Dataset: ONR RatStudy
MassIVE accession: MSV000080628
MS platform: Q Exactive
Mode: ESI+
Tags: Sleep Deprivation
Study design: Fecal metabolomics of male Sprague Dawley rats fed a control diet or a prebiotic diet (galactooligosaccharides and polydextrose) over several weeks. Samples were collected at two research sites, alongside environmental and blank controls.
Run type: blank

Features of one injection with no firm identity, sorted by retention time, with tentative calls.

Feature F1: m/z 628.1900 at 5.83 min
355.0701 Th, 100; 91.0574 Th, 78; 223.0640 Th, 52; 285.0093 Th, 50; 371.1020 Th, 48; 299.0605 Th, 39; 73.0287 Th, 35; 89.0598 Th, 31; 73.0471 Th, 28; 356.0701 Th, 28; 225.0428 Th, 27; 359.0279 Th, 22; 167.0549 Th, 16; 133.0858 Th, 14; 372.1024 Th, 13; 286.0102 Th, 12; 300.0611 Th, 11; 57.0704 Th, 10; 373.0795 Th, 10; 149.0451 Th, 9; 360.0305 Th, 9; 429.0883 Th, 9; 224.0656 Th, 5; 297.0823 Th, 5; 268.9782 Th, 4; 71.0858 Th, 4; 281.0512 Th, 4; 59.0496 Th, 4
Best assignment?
Likely siloxane background ion. (p = 0.95)

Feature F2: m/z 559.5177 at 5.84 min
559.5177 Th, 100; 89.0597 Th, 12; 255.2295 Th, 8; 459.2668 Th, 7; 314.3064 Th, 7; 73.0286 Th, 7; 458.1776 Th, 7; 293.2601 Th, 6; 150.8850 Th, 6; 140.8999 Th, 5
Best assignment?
Tentatively N-[2-(hexadecanoylamino)ethyl]hexadecanamide, CCCCCCCCCCCCCCCC(=O)NCCNC(=O)CCCCCCCCCCCCCCC or a related isomer (C34H68N2O2, [M+Na]+). This ion alone may not settle the call. (p = 0.63).
Peaks: m/z 559.5177 C34H68N2NaO2+ precursor; m/z 314.3064 C19H40NO2+; m/z 293.2601 C18H33N2O+; m/z 255.2295 C16H31O2+; m/z 73.0286 C3H5O2+

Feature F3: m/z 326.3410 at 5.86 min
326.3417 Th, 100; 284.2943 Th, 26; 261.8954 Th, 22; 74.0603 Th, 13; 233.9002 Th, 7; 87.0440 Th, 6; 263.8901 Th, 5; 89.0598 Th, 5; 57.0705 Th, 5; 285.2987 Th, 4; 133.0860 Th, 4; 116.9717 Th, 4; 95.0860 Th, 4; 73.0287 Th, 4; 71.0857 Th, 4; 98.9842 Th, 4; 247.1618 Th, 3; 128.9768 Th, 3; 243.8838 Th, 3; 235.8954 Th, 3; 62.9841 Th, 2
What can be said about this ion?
Likely amylamine-C16:0, CCCCCCCCCCCCCCCC(=O)NCCCCC or a close isomer (C21H43NO, [M+H]+).

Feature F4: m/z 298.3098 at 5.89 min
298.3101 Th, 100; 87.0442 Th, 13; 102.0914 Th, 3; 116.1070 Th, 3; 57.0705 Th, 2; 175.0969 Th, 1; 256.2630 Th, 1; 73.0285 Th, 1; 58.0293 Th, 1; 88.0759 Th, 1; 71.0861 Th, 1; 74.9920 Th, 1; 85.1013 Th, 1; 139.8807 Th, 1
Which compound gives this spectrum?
Ion C19H40NO+, likely [M+H]+ of C19H39NO; structure open.

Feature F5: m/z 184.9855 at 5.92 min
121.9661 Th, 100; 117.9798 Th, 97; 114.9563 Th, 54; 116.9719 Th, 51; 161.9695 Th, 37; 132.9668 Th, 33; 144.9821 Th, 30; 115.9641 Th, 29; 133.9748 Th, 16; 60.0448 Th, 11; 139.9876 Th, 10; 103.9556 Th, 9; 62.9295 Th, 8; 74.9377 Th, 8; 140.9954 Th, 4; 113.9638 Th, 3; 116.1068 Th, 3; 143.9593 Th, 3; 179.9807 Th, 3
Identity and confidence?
Likely inorganic or metal-containing ion. (p = 0.80)

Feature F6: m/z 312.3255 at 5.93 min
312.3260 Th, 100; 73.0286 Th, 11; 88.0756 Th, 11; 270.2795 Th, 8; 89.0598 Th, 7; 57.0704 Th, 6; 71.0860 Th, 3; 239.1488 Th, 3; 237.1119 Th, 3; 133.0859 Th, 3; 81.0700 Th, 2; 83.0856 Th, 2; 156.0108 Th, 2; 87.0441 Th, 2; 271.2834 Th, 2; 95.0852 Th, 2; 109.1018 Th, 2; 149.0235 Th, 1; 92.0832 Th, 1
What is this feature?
Best ion formula, uncertain: C20H42NO+. A better scan would help confirm this. (p = 0.89).
Ranked candidates for C20H41NO [M+H]+: 0.10 4-hexadecylmorpholine, CCCCCCCCCCCCCCCCN1CCOCC1; 0.03 Icosanamide, CCCCCCCCCCCCCCCCCCCC(N)=O; 0.87 none of these
Peaks: m/z 312.3260 C20H42NO+ precursor; m/z 270.2795 C17H36NO+ loss of C3H6; m/z 109.1018 C8H13+; m/z 95.0852 C7H11+; m/z 88.0756 C4H10NO+; m/z 83.0856 C6H11+; m/z 81.0700 C6H9+; m/z 71.0860 C5H11+; m/z 57.0704 C4H9+

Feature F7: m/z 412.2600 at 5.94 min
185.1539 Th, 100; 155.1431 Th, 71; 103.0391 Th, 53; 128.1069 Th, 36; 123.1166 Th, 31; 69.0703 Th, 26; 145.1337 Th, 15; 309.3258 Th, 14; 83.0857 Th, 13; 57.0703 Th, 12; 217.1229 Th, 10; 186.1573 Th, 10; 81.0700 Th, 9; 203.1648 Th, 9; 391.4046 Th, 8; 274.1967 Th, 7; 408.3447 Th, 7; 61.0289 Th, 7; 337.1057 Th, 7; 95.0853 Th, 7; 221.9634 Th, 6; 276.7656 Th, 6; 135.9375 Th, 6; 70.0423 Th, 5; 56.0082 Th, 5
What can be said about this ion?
Low-mass fragments fit 103.0391 C4H7O3+, 83.0857 C6H11+, 81.0700 C6H9+, 69.0703 C5H9+, 61.0289 C2H5O2+, 57.0703 C4H9+. Candidate ion formulas, none certain: C24H34N3O3+ 0.22.

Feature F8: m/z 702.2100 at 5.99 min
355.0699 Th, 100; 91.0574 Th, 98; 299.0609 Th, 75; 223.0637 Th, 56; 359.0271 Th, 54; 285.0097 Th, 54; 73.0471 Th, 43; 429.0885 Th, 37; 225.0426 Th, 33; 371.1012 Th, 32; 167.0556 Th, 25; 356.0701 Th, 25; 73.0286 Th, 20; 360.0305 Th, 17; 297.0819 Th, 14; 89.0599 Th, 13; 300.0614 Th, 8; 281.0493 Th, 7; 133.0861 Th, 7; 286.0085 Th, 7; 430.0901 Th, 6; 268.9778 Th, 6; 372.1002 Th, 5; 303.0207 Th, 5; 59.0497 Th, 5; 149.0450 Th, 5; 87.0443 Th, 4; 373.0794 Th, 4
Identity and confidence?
Likely siloxane background ion. (p = 0.95)
